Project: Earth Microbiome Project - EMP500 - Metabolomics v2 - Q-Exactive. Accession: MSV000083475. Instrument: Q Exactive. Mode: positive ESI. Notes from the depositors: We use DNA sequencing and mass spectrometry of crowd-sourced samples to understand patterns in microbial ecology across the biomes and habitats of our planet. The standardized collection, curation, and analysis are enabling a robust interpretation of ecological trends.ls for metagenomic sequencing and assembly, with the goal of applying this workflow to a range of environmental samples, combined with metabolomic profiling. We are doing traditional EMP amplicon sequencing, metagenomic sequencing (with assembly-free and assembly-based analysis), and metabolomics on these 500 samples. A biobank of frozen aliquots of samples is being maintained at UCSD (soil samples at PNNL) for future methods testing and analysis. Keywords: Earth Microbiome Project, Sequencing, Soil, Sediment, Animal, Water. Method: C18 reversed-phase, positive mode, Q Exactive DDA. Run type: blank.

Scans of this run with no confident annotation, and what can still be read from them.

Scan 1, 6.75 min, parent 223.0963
63.901 6
108.946 6
149.023 100 C8H5O3+ (loss of C4H10O)
164.148 7
177.019 9
ID: [M+H]+ of C12H14O4; a weak lead is Diethyl phthalate, CCOC(=O)c1ccccc1C(=O)OCC or something close to it.
Candidates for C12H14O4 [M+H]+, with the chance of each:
- Diethyl phthalate, CCOC(=O)c1ccccc1C(=O)OCC (0.48)
- Monobutyl phthalate, CCCCOC(=O)c1ccccc1C(=O)O (0.27)
- none of these (0.25)

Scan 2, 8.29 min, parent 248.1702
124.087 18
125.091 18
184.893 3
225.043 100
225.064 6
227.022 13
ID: Reads as siloxane background ion.

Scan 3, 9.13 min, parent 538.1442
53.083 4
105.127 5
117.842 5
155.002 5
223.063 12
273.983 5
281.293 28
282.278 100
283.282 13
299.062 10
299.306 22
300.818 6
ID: Reads as siloxane background ion.
